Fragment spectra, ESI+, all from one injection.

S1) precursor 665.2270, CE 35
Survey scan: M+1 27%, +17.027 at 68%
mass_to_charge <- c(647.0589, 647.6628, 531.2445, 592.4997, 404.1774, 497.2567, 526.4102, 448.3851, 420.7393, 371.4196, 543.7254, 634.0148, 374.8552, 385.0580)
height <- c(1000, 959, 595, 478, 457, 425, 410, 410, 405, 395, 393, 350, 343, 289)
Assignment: Ion formula probably C28H41O18+. This scan alone may not settle the call. Much of the strong signal is not assigned to this ion. RT 35.5 min.

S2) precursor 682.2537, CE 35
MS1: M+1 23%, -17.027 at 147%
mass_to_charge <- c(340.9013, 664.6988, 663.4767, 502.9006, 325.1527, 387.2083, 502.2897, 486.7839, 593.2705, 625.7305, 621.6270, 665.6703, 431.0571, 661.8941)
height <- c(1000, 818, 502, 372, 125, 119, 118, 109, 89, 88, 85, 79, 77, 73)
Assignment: Ion formula probably C28H44NO18+. This ion alone may not settle the call. Much of the strong signal is not assigned to this ion. RT 35.5 min.

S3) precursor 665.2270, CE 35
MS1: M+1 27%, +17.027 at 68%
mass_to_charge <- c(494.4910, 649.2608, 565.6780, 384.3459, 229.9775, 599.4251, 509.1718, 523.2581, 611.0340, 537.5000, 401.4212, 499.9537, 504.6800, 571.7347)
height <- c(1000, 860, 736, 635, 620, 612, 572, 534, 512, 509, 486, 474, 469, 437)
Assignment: Ion formula probably C28H41O18+. This scan alone may not settle the call. Much of the strong signal is not assigned to this ion. RT 35.5 min.

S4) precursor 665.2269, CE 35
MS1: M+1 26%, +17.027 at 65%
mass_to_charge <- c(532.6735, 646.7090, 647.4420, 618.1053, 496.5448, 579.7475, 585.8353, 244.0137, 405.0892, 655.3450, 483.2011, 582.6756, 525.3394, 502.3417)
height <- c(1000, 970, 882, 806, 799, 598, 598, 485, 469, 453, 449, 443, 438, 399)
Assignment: Ion formula probably C28H41O18+. This scan alone may not settle the call. Much of the strong signal is not assigned to this ion. RT 35.5 min.

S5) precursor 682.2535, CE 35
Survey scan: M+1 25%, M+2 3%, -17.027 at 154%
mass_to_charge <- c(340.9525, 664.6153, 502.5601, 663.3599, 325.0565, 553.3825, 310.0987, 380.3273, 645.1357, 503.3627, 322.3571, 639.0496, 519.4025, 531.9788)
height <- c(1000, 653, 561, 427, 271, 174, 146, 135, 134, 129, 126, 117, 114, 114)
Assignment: Ion formula probably C28H44NO18+. This ion alone may not settle the call. Much of the strong signal is not assigned to this ion. RT 35.5 min.

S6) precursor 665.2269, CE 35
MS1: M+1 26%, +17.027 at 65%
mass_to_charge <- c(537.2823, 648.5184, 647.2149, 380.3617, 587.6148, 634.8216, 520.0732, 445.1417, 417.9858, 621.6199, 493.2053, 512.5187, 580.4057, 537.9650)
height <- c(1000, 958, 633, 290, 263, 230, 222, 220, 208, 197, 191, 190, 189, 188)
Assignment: Ion formula probably C28H41O18+. This scan alone may not settle the call. Much of the strong signal is not assigned to this ion. RT 35.5 min.

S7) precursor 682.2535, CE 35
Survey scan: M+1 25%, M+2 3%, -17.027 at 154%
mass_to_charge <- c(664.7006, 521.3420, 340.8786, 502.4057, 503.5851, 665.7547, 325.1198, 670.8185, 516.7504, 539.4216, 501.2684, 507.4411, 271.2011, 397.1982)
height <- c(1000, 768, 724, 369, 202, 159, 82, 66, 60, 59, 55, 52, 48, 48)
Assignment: Ion formula probably C28H44NO18+. This ion alone may not settle the call. Much of the strong signal is not assigned to this ion. RT 35.5 min.

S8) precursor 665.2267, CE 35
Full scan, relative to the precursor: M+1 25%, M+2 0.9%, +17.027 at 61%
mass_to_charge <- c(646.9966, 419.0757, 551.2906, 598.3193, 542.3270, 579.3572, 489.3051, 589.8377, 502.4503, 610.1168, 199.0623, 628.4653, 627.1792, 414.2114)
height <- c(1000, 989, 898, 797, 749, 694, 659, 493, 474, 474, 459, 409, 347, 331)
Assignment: Ion formula probably C28H41O18+. This scan alone may not settle the call. Much of the strong signal is not assigned to this ion. RT 35.6 min.

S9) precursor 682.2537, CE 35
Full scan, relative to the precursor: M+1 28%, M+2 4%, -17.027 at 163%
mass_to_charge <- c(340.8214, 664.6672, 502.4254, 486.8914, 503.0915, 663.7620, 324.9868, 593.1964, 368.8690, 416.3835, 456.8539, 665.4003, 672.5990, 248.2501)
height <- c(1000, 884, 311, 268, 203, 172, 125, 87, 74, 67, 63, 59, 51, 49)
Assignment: Ion formula probably C28H44NO18+. This ion alone may not settle the call. Much of the strong signal is not assigned to this ion. RT 35.6 min.

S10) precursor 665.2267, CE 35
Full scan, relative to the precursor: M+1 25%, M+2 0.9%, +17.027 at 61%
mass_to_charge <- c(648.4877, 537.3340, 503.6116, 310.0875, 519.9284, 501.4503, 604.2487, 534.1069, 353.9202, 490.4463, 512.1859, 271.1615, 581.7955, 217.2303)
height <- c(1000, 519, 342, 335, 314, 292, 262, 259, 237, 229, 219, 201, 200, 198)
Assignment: Ion formula probably C28H41O18+. This scan alone may not settle the call. Much of the strong signal is not assigned to this ion. RT 35.6 min.

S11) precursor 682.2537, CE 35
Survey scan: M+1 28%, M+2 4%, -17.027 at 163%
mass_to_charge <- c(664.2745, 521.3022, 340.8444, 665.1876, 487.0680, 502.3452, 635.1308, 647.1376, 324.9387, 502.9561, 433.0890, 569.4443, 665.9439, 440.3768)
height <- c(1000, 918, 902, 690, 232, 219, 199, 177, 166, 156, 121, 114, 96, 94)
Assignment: Ion formula probably C28H44NO18+. This ion alone may not settle the call. Much of the strong signal is not assigned to this ion. RT 35.6 min.

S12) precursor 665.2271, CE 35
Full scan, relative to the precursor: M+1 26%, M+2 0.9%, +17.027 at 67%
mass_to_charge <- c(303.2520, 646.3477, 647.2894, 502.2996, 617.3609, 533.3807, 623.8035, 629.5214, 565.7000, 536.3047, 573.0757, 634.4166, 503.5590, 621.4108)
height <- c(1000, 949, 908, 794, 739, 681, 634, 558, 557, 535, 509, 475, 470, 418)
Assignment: Ion formula probably C28H41O18+. This scan alone may not settle the call. Much of the strong signal is not assigned to this ion. RT 35.6 min.

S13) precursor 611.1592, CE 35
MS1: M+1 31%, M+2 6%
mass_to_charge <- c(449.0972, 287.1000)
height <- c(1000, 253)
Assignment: Ion formula probably C27H31O16+. This scan alone may not settle the call. Much of the strong signal is not assigned to this ion. RT 35.9 min.

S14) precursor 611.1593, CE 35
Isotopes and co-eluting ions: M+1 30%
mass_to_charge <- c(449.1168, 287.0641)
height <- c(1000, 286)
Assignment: Composition C27H31O16+; not identified further. This scan alone may not settle the call. RT 35.9 min.

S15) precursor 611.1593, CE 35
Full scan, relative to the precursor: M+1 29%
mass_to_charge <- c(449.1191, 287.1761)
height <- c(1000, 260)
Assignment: Composition C27H31O16+; not identified further. This scan alone may not settle the call. RT 36.0 min.

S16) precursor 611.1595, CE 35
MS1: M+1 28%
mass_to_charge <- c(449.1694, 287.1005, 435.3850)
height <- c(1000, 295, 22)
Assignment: Ion formula probably C27H31O16+. This scan alone may not settle the call. RT 36.0 min.

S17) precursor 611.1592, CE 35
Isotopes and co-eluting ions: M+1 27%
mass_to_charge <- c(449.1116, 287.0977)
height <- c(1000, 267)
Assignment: Composition C27H31O16+; not identified further. This scan alone may not settle the call. RT 36.0 min.

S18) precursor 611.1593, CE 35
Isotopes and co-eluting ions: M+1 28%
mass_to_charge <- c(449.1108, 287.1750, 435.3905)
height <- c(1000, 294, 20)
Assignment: Composition C27H31O16+; not identified further. This scan alone may not settle the call. RT 36.1 min.

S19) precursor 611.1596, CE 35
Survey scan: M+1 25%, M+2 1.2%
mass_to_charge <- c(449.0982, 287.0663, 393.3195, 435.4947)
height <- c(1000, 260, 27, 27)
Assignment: Ion formula probably C27H31O16+. This scan alone may not settle the call. Much of the strong signal is not assigned to this ion. RT 36.2 min.

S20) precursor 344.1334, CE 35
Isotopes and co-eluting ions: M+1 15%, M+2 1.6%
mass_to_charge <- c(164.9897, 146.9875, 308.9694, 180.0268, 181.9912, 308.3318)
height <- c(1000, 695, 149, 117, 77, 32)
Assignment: Formula candidates: C16H21ClF2N3O+, score 0.52. The first would be C16H20ClF2N3O as [M+H]+. Assuming C16H21ClF2N3O+: fragments: 181.9912 C7H2ClFN3+, 164.9897 C9H3ClF+. RT 36.2 min.

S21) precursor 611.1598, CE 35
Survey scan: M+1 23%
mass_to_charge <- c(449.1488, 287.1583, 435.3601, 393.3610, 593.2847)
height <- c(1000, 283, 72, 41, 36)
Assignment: Composition C27H31O16+; not identified further. This scan alone may not settle the call. RT 36.2 min.

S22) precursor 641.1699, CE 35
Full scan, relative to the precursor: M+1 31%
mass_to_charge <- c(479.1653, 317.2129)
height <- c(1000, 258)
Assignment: Ion formula probably C28H33O17+. This scan alone may not settle the call. RT 36.3 min.

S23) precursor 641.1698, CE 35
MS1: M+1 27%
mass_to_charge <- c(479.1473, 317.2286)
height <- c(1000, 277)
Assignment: Ion formula probably C28H33O17+. This scan alone may not settle the call. Much of the strong signal is not assigned to this ion. RT 36.4 min.

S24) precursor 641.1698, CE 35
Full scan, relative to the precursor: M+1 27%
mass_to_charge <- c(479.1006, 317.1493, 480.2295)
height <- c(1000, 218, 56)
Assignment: Ion formula probably C28H33O17+. This scan alone may not settle the call. RT 36.4 min.

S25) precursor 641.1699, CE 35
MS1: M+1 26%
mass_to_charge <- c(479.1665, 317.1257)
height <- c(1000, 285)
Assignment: Ion formula probably C28H33O17+. This scan alone may not settle the call. RT 36.4 min.

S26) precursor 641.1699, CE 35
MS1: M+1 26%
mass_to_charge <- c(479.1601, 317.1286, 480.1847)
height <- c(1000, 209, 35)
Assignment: Ion formula probably C28H33O17+. This scan alone may not settle the call. RT 36.4 min.

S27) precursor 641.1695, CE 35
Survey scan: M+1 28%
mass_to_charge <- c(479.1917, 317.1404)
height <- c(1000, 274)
ion <- c("C24H31O10+ (loss of C4H2O7)", NA)
Assignment: Ion formula probably C28H33O17+. This scan alone may not settle the call. RT 36.4 min.
Structure candidates for C28H33O17 [M]+, most likely first: Petunidin 3,5-O-diglucoside, COc1cc(-c2[o+]c3cc(O)cc(OC4OC(CO)C(O)C(O)C4O)c3cc2OC2OC(CO)C(O)C(O)C2O)cc(O)c1O (17%) | none of these (83%)

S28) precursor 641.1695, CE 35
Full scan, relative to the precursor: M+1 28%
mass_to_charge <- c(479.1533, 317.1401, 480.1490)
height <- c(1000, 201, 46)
ion <- c("C23H27O11+ (loss of C5H6O6)", NA, NA)
Assignment: Ion formula probably C28H33O17+. This scan alone may not settle the call. RT 36.4 min.
Structure candidates for C28H33O17 [M]+, most likely first: Petunidin 3,5-O-diglucoside, COc1cc(-c2[o+]c3cc(O)cc(OC4OC(CO)C(O)C(O)C4O)c3cc2OC2OC(CO)C(O)C(O)C2O)cc(O)c1O (17%) | none of these (83%)

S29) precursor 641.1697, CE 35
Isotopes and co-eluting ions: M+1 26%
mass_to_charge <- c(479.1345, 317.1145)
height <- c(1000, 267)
ion <- c("C26H23O9+ (loss of C2H10O8)", NA)
Assignment: Ion formula probably C28H33O17+. This scan alone may not settle the call. RT 36.5 min.
Structure candidates for C28H33O17 [M]+, most likely first: Petunidin 3,5-O-diglucoside, COc1cc(-c2[o+]c3cc(O)cc(OC4OC(CO)C(O)C(O)C4O)c3cc2OC2OC(CO)C(O)C(O)C2O)cc(O)c1O (23%) | COc1cc(-c2[o+]c3cc(OC4OC(CO)C(O)C(O)C4O)cc(O)c3cc2OC2OC(CO)C(O)C(O)C2O)cc(O)c1O (6%) | none of these (71%)

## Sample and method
Listed for the study as a whole: Petroselinum crispum, blank sample
Instrument: LTQ-FT (Thermo Fisher Scientific)
Sample: organism: Petroselinum crispum; tissue: root; treatment: cultivation shelf grown, 34S labeled
Data set: LC-MS analysis of parsley
Repository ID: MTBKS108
